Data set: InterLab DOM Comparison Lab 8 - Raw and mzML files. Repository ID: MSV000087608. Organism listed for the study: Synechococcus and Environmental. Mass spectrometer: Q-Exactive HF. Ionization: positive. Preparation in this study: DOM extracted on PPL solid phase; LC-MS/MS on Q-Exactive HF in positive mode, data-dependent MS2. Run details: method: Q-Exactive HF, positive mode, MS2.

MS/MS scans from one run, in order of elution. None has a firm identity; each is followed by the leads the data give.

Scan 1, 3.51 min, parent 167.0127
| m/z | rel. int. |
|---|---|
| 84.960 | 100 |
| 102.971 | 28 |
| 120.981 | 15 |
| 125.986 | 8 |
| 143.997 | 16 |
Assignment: Reads as inorganic or metal-containing ion. (p = 0.80)

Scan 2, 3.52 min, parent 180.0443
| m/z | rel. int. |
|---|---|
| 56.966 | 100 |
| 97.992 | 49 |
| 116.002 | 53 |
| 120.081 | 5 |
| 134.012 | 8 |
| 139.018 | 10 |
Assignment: Likely calcium adduct ion: CaC6H10N3O+. (p = 0.94)

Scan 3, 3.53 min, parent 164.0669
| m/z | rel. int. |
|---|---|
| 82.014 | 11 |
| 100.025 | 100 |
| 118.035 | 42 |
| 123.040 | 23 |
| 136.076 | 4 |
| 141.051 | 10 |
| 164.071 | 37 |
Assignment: Likely magnesium adduct ion: MgC6H10N3O+. (p = 0.56)

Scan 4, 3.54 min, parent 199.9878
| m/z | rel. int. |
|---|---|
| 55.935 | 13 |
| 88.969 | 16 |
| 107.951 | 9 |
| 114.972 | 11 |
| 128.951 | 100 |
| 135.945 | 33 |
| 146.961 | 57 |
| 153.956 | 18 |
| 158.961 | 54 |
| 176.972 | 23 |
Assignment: Reads as inorganic or metal-containing ion. (p = 0.80)

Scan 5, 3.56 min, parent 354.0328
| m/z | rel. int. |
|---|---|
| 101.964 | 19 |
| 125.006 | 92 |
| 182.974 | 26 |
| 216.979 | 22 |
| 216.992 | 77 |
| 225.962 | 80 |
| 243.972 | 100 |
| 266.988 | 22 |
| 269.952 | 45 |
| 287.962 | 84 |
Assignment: Reads as inorganic or metal-containing ion. (p = 0.80)

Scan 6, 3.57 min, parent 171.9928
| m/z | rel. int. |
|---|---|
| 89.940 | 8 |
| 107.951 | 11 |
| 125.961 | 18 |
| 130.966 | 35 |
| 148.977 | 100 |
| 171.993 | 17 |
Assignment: Reads as inorganic or metal-containing ion. (p = 0.80)

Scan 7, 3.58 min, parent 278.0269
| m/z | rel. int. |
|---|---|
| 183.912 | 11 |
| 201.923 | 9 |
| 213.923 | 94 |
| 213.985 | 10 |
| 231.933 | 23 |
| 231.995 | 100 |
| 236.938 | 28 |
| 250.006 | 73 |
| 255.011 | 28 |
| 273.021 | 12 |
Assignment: Reads as metal adduct ion. (p = 0.59)

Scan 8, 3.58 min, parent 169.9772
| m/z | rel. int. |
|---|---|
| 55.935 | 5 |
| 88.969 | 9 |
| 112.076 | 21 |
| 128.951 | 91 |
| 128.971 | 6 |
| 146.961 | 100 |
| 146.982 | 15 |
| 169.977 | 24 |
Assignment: Reads as inorganic or metal-containing ion. (p = 0.80)

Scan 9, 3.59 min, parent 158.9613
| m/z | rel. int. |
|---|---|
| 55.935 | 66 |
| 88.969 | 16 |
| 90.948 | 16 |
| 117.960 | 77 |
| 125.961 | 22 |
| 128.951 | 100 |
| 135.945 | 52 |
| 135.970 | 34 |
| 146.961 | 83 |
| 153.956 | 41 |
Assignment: Reads as inorganic or metal-containing ion. (p = 0.80)

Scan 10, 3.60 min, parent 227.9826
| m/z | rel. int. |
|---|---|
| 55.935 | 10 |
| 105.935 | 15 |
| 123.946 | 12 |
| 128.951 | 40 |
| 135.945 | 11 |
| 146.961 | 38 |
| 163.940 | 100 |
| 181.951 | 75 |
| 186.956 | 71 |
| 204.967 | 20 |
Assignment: Reads as inorganic or metal-containing ion. (p = 0.80)

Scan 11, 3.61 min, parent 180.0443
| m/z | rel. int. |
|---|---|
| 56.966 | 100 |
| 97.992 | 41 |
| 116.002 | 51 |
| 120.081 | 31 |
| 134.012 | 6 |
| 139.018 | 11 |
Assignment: Likely calcium adduct ion: CaC6H10N3O+. (p = 0.77)

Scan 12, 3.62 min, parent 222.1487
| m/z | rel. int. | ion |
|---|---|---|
| 62.983 | 1 |  |
| 96.926 | 1 |  |
| 152.107 | 2 | C9H14NO+ (loss of C4H6O) |
| 162.100 | 1 |  |
| 190.122 | 19 | C12H16NO+ (loss of CH4O) |
| 204.102 | 2 |  |
| 204.138 | 3 | C13H18NO+ (loss of H2O) |
| 204.175 | 3 |  |
| 217.176 | 20 |  |
| 222.149 | 100 | C13H20NO2+ (precursor) |
Assignment: Ion formula probably C13H20NO2+. (p = 0.78)

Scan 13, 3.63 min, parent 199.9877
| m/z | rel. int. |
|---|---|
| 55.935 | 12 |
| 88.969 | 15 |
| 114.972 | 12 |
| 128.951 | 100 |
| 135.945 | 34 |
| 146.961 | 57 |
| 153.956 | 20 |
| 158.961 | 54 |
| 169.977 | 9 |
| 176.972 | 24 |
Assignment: Reads as inorganic or metal-containing ion. (p = 0.80)

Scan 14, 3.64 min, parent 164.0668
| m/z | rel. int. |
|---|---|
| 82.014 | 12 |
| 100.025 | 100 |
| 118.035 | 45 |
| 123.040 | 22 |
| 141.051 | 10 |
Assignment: Likely magnesium adduct ion: MgC6H10N3O+. (p = 0.56)

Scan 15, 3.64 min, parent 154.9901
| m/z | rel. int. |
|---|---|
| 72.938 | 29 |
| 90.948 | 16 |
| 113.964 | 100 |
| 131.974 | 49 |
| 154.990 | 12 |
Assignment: Reads as inorganic or metal-containing ion. (p = 0.80)

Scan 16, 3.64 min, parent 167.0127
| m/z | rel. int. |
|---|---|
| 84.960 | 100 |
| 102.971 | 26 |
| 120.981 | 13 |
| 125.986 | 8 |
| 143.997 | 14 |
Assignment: Reads as inorganic or metal-containing ion. (p = 0.80)

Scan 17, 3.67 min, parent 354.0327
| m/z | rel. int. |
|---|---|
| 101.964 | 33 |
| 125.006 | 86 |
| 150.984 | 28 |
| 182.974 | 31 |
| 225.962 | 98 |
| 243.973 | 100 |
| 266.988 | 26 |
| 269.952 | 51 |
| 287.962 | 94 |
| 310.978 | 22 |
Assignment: Reads as inorganic or metal-containing ion. (p = 0.80)

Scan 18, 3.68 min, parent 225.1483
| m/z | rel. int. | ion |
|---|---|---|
| 99.044 | 100 | C5H7O2+ |
| 101.950 | 25 |  |
| 107.086 | 23 | C8H11+ |
| 109.065 | 29 | C7H9O+ |
| 123.081 | 29 | C8H11O+ |
| 160.987 | 42 |  |
| 165.127 | 24 | C11H17O+ (loss of C2H4O2) |
| 167.107 | 50 | C10H15O2+ (loss of C3H6O) |
| 183.138 | 41 | C11H19O2+ (loss of C2H2O) |
| 225.148 | 57 | C13H21O3+ (precursor) |
Assignment: Likely formula C13H20O3 ([M+H]+, ion C13H21O3+). (p = 0.76)

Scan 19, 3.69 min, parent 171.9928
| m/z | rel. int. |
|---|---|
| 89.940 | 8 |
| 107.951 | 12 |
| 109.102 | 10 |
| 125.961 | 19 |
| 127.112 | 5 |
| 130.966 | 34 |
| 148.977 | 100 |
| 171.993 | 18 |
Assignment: Reads as inorganic or metal-containing ion. (p = 0.80)

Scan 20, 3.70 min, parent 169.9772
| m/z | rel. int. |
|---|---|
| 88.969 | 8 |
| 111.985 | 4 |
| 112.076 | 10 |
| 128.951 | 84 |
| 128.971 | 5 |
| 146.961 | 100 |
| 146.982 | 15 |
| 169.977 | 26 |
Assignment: Reads as inorganic or metal-containing ion. (p = 0.80)

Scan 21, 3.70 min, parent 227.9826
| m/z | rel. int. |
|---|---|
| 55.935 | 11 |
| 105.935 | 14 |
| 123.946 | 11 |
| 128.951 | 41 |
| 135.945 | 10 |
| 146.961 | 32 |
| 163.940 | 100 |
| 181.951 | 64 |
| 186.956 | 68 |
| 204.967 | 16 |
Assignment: Reads as inorganic or metal-containing ion. (p = 0.80)

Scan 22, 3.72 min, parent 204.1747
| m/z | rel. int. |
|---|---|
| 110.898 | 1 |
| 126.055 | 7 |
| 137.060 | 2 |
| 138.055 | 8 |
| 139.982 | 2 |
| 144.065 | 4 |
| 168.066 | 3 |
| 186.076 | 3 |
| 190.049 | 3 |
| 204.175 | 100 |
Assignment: Unassigned.

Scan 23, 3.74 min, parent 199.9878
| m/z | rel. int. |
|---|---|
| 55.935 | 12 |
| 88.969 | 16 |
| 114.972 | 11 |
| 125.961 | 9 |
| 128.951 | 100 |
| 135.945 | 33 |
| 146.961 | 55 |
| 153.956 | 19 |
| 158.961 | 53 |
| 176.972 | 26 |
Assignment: Reads as inorganic or metal-containing ion. (p = 0.80)

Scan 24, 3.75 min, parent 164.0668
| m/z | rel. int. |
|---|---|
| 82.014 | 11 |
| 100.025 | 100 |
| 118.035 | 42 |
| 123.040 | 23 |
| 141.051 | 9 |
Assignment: Likely magnesium adduct ion: MgC6H10N3O+. (p = 0.56)

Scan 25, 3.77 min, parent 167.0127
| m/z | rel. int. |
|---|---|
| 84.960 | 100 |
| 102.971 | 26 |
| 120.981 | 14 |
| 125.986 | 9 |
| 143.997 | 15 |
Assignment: Reads as inorganic or metal-containing ion. (p = 0.80)

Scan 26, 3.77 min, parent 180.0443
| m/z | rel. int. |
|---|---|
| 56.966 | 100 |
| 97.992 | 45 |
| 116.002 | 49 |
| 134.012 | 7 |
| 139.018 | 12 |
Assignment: Likely calcium adduct ion: CaC6H10N3O+. (p = 0.77)

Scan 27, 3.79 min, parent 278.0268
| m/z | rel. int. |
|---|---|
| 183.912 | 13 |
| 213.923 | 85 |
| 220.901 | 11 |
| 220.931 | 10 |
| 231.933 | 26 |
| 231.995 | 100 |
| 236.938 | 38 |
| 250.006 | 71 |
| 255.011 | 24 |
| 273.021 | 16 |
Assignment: Reads as metal adduct ion. (p = 0.59)

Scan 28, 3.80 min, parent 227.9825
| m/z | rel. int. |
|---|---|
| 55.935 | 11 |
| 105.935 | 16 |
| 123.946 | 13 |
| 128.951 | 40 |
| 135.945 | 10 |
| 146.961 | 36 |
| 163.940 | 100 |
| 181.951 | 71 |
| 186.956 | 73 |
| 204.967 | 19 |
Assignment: Reads as inorganic or metal-containing ion. (p = 0.80)

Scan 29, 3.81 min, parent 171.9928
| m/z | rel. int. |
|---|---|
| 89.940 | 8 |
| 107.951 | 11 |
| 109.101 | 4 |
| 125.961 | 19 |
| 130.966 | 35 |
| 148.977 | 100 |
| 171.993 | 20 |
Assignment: Reads as inorganic or metal-containing ion. (p = 0.80)

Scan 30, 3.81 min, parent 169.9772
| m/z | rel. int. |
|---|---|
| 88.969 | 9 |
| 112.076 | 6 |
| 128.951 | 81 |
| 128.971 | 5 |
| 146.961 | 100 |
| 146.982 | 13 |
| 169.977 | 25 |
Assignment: Reads as inorganic or metal-containing ion. (p = 0.80)

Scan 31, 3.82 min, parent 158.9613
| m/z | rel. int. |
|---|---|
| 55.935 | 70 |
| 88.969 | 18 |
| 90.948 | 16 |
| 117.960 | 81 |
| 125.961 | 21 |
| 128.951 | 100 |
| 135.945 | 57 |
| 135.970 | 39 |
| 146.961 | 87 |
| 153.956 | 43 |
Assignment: Reads as inorganic or metal-containing ion. (p = 0.80)

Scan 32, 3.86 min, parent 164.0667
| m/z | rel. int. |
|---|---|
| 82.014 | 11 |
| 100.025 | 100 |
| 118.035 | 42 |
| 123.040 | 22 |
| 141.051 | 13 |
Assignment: Likely magnesium adduct ion: MgC6H10N3O+. (p = 0.56)

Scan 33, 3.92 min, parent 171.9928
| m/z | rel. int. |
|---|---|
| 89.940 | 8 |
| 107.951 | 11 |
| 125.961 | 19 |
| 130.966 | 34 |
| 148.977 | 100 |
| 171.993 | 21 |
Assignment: Reads as inorganic or metal-containing ion. (p = 0.80)

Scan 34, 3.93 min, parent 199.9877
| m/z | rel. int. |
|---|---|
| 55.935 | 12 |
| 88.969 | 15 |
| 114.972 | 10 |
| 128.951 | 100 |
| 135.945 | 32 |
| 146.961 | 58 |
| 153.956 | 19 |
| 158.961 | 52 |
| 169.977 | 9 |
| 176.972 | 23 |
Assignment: Reads as inorganic or metal-containing ion. (p = 0.80)
